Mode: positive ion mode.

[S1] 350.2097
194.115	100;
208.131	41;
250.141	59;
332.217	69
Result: Best ion formula, uncertain: C18H33KNO3+. Another ion of the same compound would help confirm this. The spectrum may be mixed. Retention 1.2 min.

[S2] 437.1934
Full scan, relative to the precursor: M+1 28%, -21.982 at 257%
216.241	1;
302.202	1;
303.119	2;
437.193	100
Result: Best ion formula, uncertain: C24H30NaO6+. This scan alone may not settle the call. Retention 1.6 min.

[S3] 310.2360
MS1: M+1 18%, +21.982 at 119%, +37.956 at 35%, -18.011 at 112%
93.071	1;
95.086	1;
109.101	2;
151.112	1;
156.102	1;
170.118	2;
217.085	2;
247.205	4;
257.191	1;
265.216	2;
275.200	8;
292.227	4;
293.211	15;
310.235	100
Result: Precursor loses NH3 to 293.211, H2O to 292.227, H2O + NH3 to 275.200, CH3NO to 265.216. By mass alone: 109.101 C8H13+, 95.086 C7H11+, 93.071 C7H9+. Formula: undetermined. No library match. Retention 1.5 min.

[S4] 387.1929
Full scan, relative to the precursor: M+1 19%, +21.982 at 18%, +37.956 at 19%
57.071	4 = C4H9+;
71.050	5 = C4H7O+;
83.050	10 = C5H7O+;
101.060	5 = C5H9O2+;
175.015	33;
231.078	11 = C12H11N2O3+;
275.068	13 = C13H11N2O5+;
331.130	100 = C17H19N2O5+;
387.193	9 = C21H27N2O5+ (precursor)
Result: Best ion formula, uncertain: C21H27N2O5+. Retention 1.6 min.

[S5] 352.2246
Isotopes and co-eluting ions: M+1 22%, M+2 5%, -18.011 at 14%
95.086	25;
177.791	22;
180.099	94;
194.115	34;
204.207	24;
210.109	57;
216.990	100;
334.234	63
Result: Ion formula C18H35KNO3+; adduct and structure open. Another ion of the same compound would help confirm this. Retention 1.6 min.

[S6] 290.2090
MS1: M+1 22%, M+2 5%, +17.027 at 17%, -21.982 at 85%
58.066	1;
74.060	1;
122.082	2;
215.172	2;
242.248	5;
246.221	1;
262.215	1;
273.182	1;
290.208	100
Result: Precursor loses CO to 262.215. By mass alone: 122.082 C4H12NO3+, 74.060 C3H8NO+, 58.066 C3H8N+. Formula: undetermined. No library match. Retention 1.5 min.

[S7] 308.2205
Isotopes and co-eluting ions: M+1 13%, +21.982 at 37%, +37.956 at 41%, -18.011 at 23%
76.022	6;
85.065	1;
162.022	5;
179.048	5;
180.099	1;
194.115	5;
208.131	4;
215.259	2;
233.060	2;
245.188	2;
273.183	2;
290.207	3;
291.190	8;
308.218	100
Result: Precursor loses H2O + NH3 to 273.183. Formula: undetermined. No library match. Retention 1.3 min.

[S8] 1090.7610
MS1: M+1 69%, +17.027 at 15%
100.113	61 = C6H14N+;
114.091	42 = C6H12NO+;
142.086	85 = C7H12NO2+;
156.102	55 = C8H14NO2+;
171.148	28;
199.144	65 = C10H19N2O2+;
224.164	100 = C13H22NO2+;
298.213	42;
323.232	28 = C14H27N8O+;
341.218	25;
397.282	27;
425.312	47;
576.234	28;
694.480	26
Result: C55H100N11O11+; most likely C55H99N11O11 as [M+H]+. No structure assigned. Retention 1.2 min.
Ranked candidates for C55H99N11O11 [M+H]+: CCC1NC(=O)CN(C)C(=O)C(C(C)C)N(C)C(=O)C(CC(C)C)N(C)C(=O)C(CC(C)C)N(C)C(=O)C(C)NC(=O)C(C)NC(=O)C(CC(C)C)N(C)C(=O)C(C(C)C)NC(=O)C(CC(C)C)N(C)C(=O)CN(C)C1=O: 17%; none of these: 83%

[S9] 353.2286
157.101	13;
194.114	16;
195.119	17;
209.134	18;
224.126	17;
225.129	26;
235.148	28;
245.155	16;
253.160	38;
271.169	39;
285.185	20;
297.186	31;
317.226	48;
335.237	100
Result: By mass alone: 157.101 C12H13+. Formula: undetermined. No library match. The spectrum may be mixed. Retention 1.4 min.

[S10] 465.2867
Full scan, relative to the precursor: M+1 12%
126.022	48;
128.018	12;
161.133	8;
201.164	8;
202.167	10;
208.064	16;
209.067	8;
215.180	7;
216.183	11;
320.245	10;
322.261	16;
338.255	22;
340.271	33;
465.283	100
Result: By mass alone: 161.133 C12H17+. Formula: undetermined. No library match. Retention 1.2 min.

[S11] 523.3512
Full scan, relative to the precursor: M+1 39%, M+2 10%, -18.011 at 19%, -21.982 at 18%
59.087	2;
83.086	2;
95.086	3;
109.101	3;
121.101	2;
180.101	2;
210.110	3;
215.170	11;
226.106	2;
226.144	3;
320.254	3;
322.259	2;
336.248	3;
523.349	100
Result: By mass alone: 121.101 C9H13+, 109.101 C8H13+, 95.086 C7H11+, 83.086 C6H11+. Formula: undetermined. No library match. Retention 1.7 min.

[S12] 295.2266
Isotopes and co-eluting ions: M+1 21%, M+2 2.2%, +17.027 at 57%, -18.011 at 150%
57.071	19 = C4H9+;
67.055	8 = C5H7+;
81.070	10 = C6H9+;
93.070	8 = C7H9+;
95.086	8 = C7H11+;
109.102	9 = C8H13+;
127.112	10 = C8H15O+;
133.065	10 = C9H9O+;
151.112	9 = C10H15O+;
165.127	15 = C11H17O+;
179.143	26 = C12H19O+;
277.216	47 = C18H29O2+;
278.220	17;
295.226	100 = C18H31O3+ (precursor)
Result: C18H31O3+; most likely C18H30O3 as [M+H]+. No structure assigned. Retention 1.5 min.

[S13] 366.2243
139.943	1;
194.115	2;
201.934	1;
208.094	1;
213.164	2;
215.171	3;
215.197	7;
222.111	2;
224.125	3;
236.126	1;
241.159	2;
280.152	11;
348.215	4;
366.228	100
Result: Best ion formula, uncertain: C18H33NNaO5+. This scan alone may not settle the call. The spectrum may be mixed. Retention 1.3 min.

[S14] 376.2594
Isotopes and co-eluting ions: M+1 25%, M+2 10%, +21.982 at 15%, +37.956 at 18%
57.071	3 = C4H9+;
209.129	3 = C11H17N2O2+;
275.176	1 = C16H23N2O2+;
292.202	3 = C16H26N3O2+;
293.186	6 = C16H25N2O3+;
358.247	2;
376.259	100 = C21H34N3O3+ (precursor)
Result: [M+H]+ of C21H33N3O3; best candidate, uncertain: CC(C)(C)C(=O)Nc1cc(NC(=O)C(C)(C)C)cc(NC(=O)C(C)(C)C)c1. Retention 1.4 min.
Ranked candidates for C21H33N3O3 [M+H]+: CC(C)(C)C(=O)Nc1cc(NC(=O)C(C)(C)C)cc(NC(=O)C(C)(C)C)c1: 61%; N-[3,5-bis(2-methylbutanoylamino)phenyl]-2-methylbutanamide, CCC(C)C(=O)Nc1cc(NC(=O)C(C)CC)cc(NC(=O)C(C)CC)c1: 6%; CC(C)(C)C(=O)Nc1cccc(NC(=O)C(C)(C)C)c1NC(=O)C(C)(C)C: 4%; none of these: 29%

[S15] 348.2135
57.941	1;
81.018	1 = CH5O4+;
107.996	1;
136.062	8 = C4H10NO4+;
188.112	1;
194.115	1 = C9H17NNaO2+;
201.933	1;
222.110	2 = C10H17NNaO3+;
330.203	2;
348.216	100 = C18H31NNaO4+ (precursor)
Result: Best ion formula, uncertain: C18H31NNaO4+. Another ion of the same compound would help confirm this. The spectrum may be mixed. Retention 1.4 min.

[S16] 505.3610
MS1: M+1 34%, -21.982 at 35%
210.110	26 = C9H17NNaO3+;
318.240	55 = C18H33NNaO2+;
505.361	100 = C27H50N2NaO5+ (precursor)
Result: Best ion formula, uncertain: C27H50N2NaO5+. Retention 1.5 min.

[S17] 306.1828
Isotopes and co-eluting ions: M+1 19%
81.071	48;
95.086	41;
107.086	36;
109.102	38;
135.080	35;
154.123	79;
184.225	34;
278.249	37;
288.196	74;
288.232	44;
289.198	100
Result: Ion formula C16H29KNO2+; adduct and structure open. Another ion of the same compound would help confirm this. Retention 1.6 min.

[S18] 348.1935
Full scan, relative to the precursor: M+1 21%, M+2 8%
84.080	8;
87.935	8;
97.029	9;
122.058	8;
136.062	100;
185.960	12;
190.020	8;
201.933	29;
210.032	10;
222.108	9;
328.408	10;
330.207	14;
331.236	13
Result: Ion formula C18H31KNO3+; adduct and structure open. Another ion of the same compound would help confirm this. Retention 1.2 min.

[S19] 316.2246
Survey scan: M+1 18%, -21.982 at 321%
69.071	1 = C5H9+;
71.086	1 = C5H11+;
83.086	2 = C6H11+;
85.029	2 = C4H5O2+;
95.086	1 = C7H11+;
97.101	2 = C7H13+;
109.102	1 = C8H13+;
111.117	1 = C8H15+;
216.965	2;
245.225	1;
263.236	1;
280.263	1;
281.244	1;
316.224	100 = C18H31NNaO2+ (precursor)
Result: Ion formula C18H31NNaO2+; adduct and structure open. Another ion of the same compound would help confirm this. Retention 1.6 min.

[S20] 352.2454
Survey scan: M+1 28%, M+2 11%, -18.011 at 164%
180.100	1 = C8H15NNaO2+;
194.115	3;
210.111	1 = C9H17NNaO3+;
218.255	1;
224.126	3 = C10H19NNaO3+;
238.142	1 = C11H21NNaO3+;
334.237	1 = C18H33NNaO3+;
352.246	100 = C18H35NNaO4+ (precursor)
Result: Best ion formula, uncertain: C18H35NNaO4+. Another ion of the same compound would help confirm this. Retention 1.4 min.

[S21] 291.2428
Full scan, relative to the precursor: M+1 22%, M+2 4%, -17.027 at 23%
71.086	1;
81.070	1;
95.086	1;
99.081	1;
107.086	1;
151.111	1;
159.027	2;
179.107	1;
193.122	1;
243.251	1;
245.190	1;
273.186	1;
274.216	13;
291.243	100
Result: Precursor loses NH3 to 274.216. Ranked ion formulas (unconfirmed): C18H31N2O+ 0.94. The first would be C18H30N2O as [M+H]+. Under C18H31N2O+: main product ions: 274.216 C18H28NO+, 245.190 C17H25O+, 151.111 C10H15O+, 107.086 C8H11+, 99.081 C6H11O+, 95.086 C7H11+, 81.070 C6H9+, 71.086 C5H11+. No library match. Retention 1.5 min.

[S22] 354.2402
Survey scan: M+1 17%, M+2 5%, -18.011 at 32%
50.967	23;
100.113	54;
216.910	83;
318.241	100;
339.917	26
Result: Best ion formula, uncertain: C18H37KNO3+. Another ion of the same compound would help confirm this. Retention 1.7 min.

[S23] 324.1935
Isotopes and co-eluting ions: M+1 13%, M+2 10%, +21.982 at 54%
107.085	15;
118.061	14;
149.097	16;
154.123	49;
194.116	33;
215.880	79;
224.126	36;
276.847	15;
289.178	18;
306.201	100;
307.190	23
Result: By mass alone: 149.097 C10H13O+, 107.085 C8H11+. Formula: undetermined. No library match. Retention 1.3 min.

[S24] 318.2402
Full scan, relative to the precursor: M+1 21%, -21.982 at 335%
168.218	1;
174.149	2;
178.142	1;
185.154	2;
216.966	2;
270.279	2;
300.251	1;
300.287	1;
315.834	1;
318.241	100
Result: Ion formula C18H33NNaO2+; adduct and structure open. Another ion of the same compound would help confirm this. Retention 1.6 min.

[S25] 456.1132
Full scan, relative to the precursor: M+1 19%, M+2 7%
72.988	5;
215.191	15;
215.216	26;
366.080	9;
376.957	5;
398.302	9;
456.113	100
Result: Best ion formula, uncertain: C15H23KN5O9+. Another ion of the same compound would help confirm this. Retention 1.2 min.

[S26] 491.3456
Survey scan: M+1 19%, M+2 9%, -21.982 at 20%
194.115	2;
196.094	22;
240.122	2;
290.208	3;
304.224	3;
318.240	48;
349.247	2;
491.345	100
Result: Ranked ion formulas (unconfirmed): C26H48N2NaO5+ 0.20. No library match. Retention 1.4 min.

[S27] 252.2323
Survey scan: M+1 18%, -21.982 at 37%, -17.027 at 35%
67.055	22 = C5H7+;
69.071	25 = C5H9+;
81.070	48 = C6H9+;
83.086	25 = C6H11+;
95.086	57 = C7H11+;
97.102	21 = C7H13+;
109.102	31 = C8H13+;
121.101	21 = C9H13+;
123.117	23 = C9H15+;
133.101	22 = C10H13+;
135.117	21 = C10H15+;
217.195	73 = C16H25+;
235.206	62 = C16H27O+;
252.233	100 = C16H30NO+ (precursor)
Result: A weak lead: FA 16:2 amide, C16H29NO, [M+H]+. Retention 1.7 min.

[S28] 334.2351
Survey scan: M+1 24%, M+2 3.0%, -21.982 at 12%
85.029	1 = C4H5O2+;
316.225	1 = C18H31NNaO2+;
334.235	100 = C18H33NNaO3+ (precursor)
Result: Best ion formula, uncertain: C18H33NNaO3+. This scan alone may not settle the call. Retention 1.2 min.

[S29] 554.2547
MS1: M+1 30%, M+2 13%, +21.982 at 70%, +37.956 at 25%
60.028	5;
60.934	8;
163.978	71 = C2H7KNO3S+;
214.944	30;
214.968	15;
215.034	5 = C12H7O4+;
302.168	7;
314.016	5;
411.229	38;
429.240	80 = C24H38KO4+;
500.224	52 = C26H39KNO4S+;
518.234	99 = C26H41KNO5S+;
536.245	91 = C26H43KNO6S+;
554.254	100 = C26H45KNO7S+ (precursor)
Result: [M+K]+ of C26H45NO7S; probably Taurocholic acid, CC(CCC(=O)NCCS(=O)(=O)O)C1CCC2C3C(O)CC4CC(O)CCC4(C)C3CC(O)C12C or a near isomer. Class: Steroids and steroid derivatives. Another ion of the same compound would help confirm this. Retention 1.2 min.

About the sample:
Source: Mus musculus
Mass spectrometer: Thermo Q Exactive HF-X Orbitrap
Method: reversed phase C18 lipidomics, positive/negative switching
Genotype: wild type
Extract: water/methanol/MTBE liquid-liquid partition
Material: liver
Strain: C57BL/6J
Run details: chromatography: Reversed phase; Acquity BEH C18 (100 x 2.1mm, 1.7um)
Dataset: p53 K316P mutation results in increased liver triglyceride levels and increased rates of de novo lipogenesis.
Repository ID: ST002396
